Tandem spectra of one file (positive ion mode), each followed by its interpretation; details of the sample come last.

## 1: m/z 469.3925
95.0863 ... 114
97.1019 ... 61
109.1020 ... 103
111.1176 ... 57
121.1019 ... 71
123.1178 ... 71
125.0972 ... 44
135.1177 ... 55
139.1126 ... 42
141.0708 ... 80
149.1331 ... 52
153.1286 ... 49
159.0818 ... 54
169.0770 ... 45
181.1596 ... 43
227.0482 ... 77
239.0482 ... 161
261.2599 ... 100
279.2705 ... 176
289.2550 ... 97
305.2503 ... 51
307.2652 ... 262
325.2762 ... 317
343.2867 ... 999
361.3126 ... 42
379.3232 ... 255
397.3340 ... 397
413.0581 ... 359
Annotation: Fragments with one fitting formula: 149.1331 C11H17+, 141.0708 C11H9+, 135.1177 C10H15+, 123.1178 C9H15+, 121.1019 C9H13+, 111.1176 C8H15+, 109.1020 C8H13+, 97.1019 C7H13+, 95.0863 C7H11+. No confident formula. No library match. Observed at 2183 s.

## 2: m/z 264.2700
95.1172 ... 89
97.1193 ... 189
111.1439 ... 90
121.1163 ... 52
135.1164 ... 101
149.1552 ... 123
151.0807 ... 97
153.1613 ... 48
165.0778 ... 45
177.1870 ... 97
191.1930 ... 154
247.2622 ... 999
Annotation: Tentative composition C18H34N+. This ion alone may not settle the call. Some main peaks are unassigned, so the spectrum may be mixed. Observed at 2068 s.

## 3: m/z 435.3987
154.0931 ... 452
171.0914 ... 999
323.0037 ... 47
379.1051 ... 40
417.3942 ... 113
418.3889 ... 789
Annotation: Composition C27H51N2O2+; not identified further. A better scan would help confirm this. Observed at 2205 s.

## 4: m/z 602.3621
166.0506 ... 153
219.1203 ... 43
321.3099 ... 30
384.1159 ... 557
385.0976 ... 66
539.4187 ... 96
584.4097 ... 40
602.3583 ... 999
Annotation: Composition C34H49N3NaO5+; not identified further. A better scan would help confirm this. Observed at 2209 s.

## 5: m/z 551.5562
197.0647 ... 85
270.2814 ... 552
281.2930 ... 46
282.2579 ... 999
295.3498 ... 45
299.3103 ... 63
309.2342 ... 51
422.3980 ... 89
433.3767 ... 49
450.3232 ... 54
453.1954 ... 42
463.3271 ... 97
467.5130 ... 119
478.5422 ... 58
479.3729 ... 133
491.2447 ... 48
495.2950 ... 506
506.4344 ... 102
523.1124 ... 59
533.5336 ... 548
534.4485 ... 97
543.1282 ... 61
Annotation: Tentative composition C35H71N2O2+. Estimated probability 0.58. Observed at 2198 s.
Peak assignments: 270.2814 C17H36NO+

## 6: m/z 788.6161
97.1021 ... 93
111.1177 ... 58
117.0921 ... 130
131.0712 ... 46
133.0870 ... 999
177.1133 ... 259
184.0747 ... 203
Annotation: Tentatively CCCCCCCCCCCCCCCCOCCOCCOCCOCCOCCOCCOCCOCCOCCOCCOCCOCCO or a related isomer (C40H82O13, [M+NH4]+). Estimated probability 0.52. Observed at 2211 s.
Peak assignments: 97.1021 C7H13+; 111.1177 C8H15+; 117.0921 C6H13O2+; 131.0712 C6H11O3+; 133.0870 C6H13O3+; 177.1133 C8H17O4+; 184.0747 C9H12O4+•
Ranked candidates for C40H82O13 [M+NH4]+: 0.40 CCCCCCCCCCCCCCCCOCCOCCOCCOCCOCCOCCOCCOCCOCCOCCOCCOCCO; 0.04 CCCCCCCCC(CCCCCC)COCCOCCOCCOCCOCCOCCOCCOCCOCCOCCOCCOCCO; 0.56 not listed

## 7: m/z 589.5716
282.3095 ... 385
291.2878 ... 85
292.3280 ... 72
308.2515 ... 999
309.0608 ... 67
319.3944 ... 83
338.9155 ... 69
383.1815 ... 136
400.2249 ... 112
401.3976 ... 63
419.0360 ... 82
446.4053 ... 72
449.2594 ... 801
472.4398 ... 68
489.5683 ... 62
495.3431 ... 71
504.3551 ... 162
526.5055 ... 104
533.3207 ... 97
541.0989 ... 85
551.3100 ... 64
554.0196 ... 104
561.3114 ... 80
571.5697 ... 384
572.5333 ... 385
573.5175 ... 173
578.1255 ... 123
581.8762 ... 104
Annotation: Tentative composition C38H73N2O2+. Observed at 2119 s.

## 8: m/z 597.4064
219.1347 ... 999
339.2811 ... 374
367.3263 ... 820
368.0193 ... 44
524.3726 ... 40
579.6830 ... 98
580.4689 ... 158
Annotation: Tentative composition C34H53N4O5+. This ion alone may not settle the call. Estimated probability 0.79. Observed at 2121 s.
Peak assignments: 339.2811 C23H35N2+; 367.3263 C26H41N+•

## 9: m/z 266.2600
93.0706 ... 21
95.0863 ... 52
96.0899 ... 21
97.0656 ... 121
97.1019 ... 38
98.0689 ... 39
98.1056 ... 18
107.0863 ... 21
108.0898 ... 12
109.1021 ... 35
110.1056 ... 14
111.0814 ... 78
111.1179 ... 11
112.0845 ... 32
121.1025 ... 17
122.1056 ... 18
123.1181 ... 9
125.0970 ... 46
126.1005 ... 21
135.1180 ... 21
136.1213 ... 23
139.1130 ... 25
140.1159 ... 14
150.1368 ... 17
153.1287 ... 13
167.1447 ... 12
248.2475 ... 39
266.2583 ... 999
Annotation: Fragments with one fitting formula: 135.1180 C10H15+, 123.1181 C9H15+, 121.1025 C9H13+, 111.1179 C8H15+, 109.1021 C8H13+, 107.0863 C8H11+, 97.1019 C7H13+, 95.0863 C7H11+, 93.0706 C7H9+. No confident formula. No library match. Observed at 2045 s.

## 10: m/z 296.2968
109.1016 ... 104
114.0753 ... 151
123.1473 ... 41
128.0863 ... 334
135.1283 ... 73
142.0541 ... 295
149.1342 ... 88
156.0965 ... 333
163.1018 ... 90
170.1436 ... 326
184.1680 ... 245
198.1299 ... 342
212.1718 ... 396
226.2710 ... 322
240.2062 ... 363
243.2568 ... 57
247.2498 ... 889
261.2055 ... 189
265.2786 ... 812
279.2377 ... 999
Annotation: Fragments with one fitting formula: 109.1016 C8H13+. No confident formula. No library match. Observed at 2076 s.

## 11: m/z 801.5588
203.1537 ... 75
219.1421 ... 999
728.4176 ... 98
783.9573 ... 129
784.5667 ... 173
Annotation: Tentative composition C48H73N4O6+. This ion alone may not settle the call. Some main peaks are unassigned, so the spectrum may be mixed. Observed at 2030 s.

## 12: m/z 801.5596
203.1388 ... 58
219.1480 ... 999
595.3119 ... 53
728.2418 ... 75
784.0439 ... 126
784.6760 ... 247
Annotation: Tentative composition C48H73N4O6+. This ion alone may not settle the call. Estimated probability 0.73. Observed at 2219 s.

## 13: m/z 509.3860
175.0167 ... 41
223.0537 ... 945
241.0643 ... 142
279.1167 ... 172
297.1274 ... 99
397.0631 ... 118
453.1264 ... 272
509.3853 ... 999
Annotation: Candidate ion formulas, none certain: C28H54NaO6+ (score 0.11, explains 63%). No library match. Observed at 2144 s.

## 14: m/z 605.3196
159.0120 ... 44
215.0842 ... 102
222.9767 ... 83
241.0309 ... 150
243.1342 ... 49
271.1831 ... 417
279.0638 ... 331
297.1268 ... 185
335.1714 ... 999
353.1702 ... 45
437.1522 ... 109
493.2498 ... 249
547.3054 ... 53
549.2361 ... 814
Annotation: Composition C33H51O6P2+; not identified further. A better scan would help confirm this. Observed at 2116 s.

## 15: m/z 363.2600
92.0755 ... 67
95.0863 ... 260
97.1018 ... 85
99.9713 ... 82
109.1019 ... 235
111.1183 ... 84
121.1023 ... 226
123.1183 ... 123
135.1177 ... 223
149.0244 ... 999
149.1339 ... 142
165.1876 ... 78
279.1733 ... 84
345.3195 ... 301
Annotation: Fragments with one fitting formula: 149.1339 C11H17+, 135.1177 C10H15+, 123.1183 C9H15+, 121.1023 C9H13+, 111.1183 C8H15+, 109.1019 C8H13+, 97.1018 C7H13+, 95.0863 C7H11+. No confident formula. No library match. Observed at 2079 s.

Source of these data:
Source: Mus musculus
MS platform: LTQ Orbitrap Velos
Preparation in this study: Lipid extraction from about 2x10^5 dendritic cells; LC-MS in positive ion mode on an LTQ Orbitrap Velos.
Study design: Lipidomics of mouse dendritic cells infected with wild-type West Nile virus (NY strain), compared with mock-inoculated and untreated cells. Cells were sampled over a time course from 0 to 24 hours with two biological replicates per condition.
Method: lipidomics, positive mode, LTQ Orbitrap Velos
Time: 4 h
Material: dendritic cells
Treatment: mock inoculum
Dataset: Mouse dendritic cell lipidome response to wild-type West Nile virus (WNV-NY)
